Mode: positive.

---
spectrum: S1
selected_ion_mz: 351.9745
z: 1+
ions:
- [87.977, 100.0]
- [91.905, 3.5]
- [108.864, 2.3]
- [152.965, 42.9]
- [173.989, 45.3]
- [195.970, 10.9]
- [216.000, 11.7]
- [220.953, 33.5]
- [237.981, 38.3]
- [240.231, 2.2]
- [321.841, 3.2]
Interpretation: Reads as inorganic or metal-containing ion. Observed at 649 s.

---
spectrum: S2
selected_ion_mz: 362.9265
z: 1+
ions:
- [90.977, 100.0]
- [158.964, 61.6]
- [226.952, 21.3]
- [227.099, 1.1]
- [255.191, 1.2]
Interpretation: Reads as inorganic or metal-containing ion. Observed at 650 s.

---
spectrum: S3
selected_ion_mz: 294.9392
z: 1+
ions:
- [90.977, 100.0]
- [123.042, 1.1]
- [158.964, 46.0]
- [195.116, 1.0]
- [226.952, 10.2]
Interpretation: Reads as inorganic or metal-containing ion. Observed at 652 s.

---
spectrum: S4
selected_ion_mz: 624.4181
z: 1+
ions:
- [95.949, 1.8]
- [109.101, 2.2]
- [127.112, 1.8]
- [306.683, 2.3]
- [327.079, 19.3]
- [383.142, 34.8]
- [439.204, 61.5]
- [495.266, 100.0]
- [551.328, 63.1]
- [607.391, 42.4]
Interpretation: Tentative composition C38H59NO4P+. Observed at 654 s.
Fragment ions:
- m/z 327.079 C18H16O4P+
- m/z 383.142 C22H24O4P+
- m/z 439.204 C26H32O4P+
- m/z 495.266 C30H40O4P+
- m/z 551.328 C34H48O4P+ loss of C4H11N
- m/z 607.391 C38H56O4P+ loss of NH3
Structure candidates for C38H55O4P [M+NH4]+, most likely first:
- CC(C)(C)c1ccc(OP(=O)(Oc2ccc(C(C)(C)C)cc2C(C)(C)C)Oc2ccc(C(C)(C)C)cc2C(C)(C)C)cc1 (in silico): 0.17
- other: 0.83

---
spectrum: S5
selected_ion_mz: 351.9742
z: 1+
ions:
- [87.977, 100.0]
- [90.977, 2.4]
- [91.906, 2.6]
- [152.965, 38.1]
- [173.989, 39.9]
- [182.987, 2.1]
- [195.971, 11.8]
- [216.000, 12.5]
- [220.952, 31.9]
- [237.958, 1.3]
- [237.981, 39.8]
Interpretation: Reads as inorganic or metal-containing ion. Observed at 654 s.

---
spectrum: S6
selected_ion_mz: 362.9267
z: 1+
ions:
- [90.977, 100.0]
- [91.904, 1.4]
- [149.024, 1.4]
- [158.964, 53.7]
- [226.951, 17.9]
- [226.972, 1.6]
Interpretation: Likely salt cluster ion: C5H5O10Na6+. Observed at 656 s.

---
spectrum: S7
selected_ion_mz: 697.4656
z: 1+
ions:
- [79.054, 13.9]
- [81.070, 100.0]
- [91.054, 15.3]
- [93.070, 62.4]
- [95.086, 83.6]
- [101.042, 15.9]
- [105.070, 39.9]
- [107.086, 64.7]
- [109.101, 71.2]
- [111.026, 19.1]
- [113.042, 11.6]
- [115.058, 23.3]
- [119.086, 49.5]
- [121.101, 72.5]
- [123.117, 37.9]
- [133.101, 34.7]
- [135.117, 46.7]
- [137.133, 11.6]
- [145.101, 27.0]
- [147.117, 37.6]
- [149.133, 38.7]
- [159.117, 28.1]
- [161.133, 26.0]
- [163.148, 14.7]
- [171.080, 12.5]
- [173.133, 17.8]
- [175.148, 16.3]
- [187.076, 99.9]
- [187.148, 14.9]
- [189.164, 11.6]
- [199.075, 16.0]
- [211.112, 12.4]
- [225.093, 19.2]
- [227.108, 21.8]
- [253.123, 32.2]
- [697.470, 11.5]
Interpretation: By mass alone: 173.133 C13H17+, 163.148 C12H19+, 161.133 C12H17+, 159.117 C12H15+, 149.133 C11H17+, 147.117 C11H15+, 145.101 C11H13+, 137.133 C10H17+, 135.117 C10H15+, 133.101 C10H13+, 123.117 C9H15+, 121.101 C9H13+, 119.086 C9H11+, 109.101 C8H13+, 107.086 C8H11+, 105.070 C8H9+, 95.086 C7H11+, 93.070 C7H9+, 91.054 C7H7+, 81.070 C6H9+, 79.054 C6H7+. Often a marker: 91.054 (benzyl or tropylium); isomers are possible. Ranked ion formulas (unconfirmed): C37H65N2O10+ (96% of fragment height); C40H66NaO8+ (96% of fragment height). Observed at 658 s.

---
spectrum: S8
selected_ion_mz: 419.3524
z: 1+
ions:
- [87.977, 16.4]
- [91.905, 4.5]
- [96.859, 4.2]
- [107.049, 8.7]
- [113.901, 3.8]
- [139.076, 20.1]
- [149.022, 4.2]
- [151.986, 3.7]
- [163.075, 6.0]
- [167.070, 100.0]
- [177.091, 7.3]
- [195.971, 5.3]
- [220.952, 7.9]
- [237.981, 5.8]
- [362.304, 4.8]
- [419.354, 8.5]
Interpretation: Tentative composition C27H47O3+. Observed at 658 s.
Fragment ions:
- m/z 107.049 C7H7O+
- m/z 139.076 C8H11O2+
- m/z 163.075 C10H11O2+
- m/z 167.070 C9H11O3+
- m/z 177.091 C11H13O2+
- m/z 419.354 C27H47O3+ (precursor)
Structure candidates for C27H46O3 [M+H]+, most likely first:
- octadecyl 3-(4-hydroxyphenyl)propanoate, CCCCCCCCCCCCCCCCCCOC(=O)CCc1ccc(O)cc1: 0.22
- 1-(3,5-dihydroxyphenyl)henicosan-2-one, CCCCCCCCCCCCCCCCCCCC(=O)Cc1cc(O)cc(O)c1: 0.05
- octadecyl 3-(2-hydroxyphenyl)propanoate, CCCCCCCCCCCCCCCCCCOC(=O)CCc1ccccc1O: 0.05
- 3-(4-octadecoxyphenyl)propanoic acid, CCCCCCCCCCCCCCCCCCOc1ccc(CCC(=O)O)cc1: 0.04
- ethyl 4-octadecoxybenzoate, CCCCCCCCCCCCCCCCCCOc1ccc(C(=O)OCC)cc1: 0.04
- other: 0.60

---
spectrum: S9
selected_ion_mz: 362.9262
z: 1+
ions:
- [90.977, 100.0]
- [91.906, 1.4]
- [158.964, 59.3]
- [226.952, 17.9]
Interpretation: Likely salt cluster ion: C5H5O10Na6+. Observed at 661 s.

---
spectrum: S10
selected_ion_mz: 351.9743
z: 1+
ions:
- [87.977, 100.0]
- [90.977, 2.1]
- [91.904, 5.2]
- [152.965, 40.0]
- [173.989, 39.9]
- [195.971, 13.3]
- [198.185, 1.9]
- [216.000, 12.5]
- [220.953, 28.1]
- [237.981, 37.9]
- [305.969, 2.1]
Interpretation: Reads as inorganic or metal-containing ion. Observed at 665 s.

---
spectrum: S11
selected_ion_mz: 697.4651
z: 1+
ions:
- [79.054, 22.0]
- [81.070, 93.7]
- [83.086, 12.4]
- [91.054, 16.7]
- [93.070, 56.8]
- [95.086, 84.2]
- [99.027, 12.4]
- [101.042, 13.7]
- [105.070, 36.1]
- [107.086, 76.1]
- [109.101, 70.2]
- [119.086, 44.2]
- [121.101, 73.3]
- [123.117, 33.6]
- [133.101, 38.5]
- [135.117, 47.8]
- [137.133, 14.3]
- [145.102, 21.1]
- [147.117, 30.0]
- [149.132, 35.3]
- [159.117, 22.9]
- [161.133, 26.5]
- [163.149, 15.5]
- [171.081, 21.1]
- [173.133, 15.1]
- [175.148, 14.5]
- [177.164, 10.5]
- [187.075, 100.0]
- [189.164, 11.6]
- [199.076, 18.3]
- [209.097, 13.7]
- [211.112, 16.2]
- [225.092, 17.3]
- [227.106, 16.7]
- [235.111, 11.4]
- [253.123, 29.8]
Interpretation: By mass alone: 173.133 C13H17+, 163.149 C12H19+, 161.133 C12H17+, 159.117 C12H15+, 149.132 C11H17+, 147.117 C11H15+, 145.102 C11H13+, 137.133 C10H17+, 135.117 C10H15+, 133.101 C10H13+, 123.117 C9H15+, 121.101 C9H13+, 119.086 C9H11+, 109.101 C8H13+, 107.086 C8H11+, 105.070 C8H9+, 95.086 C7H11+, 93.070 C7H9+, 91.054 C7H7+, 83.086 C6H11+, 81.070 C6H9+, 79.054 C6H7+. Often a marker: 91.054 (benzyl or tropylium); isomers are possible. Ranked ion formulas (unconfirmed): C37H65N2O10+ (100% of fragment height). Observed at 669 s.

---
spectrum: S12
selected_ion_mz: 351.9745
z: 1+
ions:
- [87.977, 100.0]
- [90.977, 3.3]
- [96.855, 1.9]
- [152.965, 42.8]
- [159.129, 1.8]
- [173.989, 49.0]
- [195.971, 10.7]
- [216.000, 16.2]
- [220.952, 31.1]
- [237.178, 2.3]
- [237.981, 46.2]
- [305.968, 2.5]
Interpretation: Reads as inorganic or metal-containing ion. Observed at 671 s.

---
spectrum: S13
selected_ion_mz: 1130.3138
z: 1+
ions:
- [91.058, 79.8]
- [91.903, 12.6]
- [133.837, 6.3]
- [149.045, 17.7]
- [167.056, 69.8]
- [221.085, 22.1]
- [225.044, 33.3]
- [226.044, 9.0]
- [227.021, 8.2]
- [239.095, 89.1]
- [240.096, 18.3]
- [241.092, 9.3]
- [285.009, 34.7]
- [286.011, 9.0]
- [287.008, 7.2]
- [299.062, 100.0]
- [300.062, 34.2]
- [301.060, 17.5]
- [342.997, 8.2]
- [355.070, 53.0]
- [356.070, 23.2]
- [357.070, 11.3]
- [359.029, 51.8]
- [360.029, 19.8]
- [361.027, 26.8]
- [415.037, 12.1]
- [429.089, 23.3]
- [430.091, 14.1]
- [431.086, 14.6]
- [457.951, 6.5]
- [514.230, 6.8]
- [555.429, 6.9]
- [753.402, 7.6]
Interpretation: Reads as siloxane background ion. Observed at 672 s.

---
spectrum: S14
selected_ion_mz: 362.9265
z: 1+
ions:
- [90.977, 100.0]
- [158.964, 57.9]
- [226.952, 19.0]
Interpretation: Reads as inorganic or metal-containing ion. Observed at 673 s.

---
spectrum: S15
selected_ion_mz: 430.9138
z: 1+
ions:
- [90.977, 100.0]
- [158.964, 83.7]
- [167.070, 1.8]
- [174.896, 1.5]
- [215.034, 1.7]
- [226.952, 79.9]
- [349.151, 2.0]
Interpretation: Likely salt cluster ion: C6H6O12Na7+. Observed at 674 s.

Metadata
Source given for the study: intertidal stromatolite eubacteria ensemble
MS platform: Q Exactive
Preparation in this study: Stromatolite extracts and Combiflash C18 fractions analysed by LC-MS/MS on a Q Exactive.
Sample: setting: intertidal pool
Dataset: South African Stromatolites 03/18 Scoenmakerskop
